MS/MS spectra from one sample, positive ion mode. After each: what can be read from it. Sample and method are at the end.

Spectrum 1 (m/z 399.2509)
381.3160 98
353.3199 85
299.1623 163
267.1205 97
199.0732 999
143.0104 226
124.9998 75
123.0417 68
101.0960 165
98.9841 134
Fragment formulas: 199.0732 C6H16O5P+, 143.0104 C2H8O5P+. Likely Tri(butoxyethyl)phosphate, CCCCOCCOP(=O)(OCCOCCCC)OCCOCCCC (C18H39O7P, [M+H]+). Likely class: Organic phosphoric acids and derivatives. Observed at 10.7 min.
Structure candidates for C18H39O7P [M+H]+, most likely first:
Tri(butoxyethyl)phosphate, CCCCOCCOP(=O)(OCCOCCCC)OCCOCCCC, p=89%
none of these, p=11%

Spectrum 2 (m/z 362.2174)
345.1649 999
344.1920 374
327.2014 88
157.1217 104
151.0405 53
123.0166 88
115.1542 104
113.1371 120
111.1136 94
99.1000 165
The ion is C17H32NO7+. A better scan would help confirm this. Observed at 10.8 min.

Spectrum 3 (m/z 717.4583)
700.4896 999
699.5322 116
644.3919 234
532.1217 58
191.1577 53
Ion formula probably C42H61N4O6+. A better scan would help confirm this. Some main peaks are unassigned, so the spectrum may be mixed. Observed at 10.8 min.

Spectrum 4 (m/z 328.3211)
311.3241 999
The ion is C20H42NO2+. A better scan would help confirm this. Some main peaks are unassigned, so the spectrum may be mixed. Observed at 10.9 min.

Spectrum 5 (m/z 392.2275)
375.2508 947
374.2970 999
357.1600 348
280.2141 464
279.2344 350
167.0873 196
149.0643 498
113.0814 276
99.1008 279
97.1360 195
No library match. Formula: undetermined. By mass alone: 113.0814 C4H9N4+. Observed at 10.9 min.

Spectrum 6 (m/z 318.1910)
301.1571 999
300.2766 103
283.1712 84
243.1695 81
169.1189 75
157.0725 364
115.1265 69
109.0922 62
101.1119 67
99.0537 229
The ion is C15H28NO6+. A better scan would help confirm this. Some main peaks are unassigned, so the spectrum may be mixed. Observed at 11.1 min.

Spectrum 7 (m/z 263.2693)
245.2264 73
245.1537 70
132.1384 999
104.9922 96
Ion formula probably C14H35N2O2+. Observed at 11.1 min.

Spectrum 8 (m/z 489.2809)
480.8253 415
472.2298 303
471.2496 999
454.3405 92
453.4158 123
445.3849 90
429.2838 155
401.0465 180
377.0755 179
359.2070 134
Ion formula probably C26H42NaO7+. A better scan would help confirm this. Observed at 11.1 min.

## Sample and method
Mass spectrometer: LTQ Velos ETD
Method: LC-MS/MS lipidomics positive mode
Run type: pooled QC
Dataset: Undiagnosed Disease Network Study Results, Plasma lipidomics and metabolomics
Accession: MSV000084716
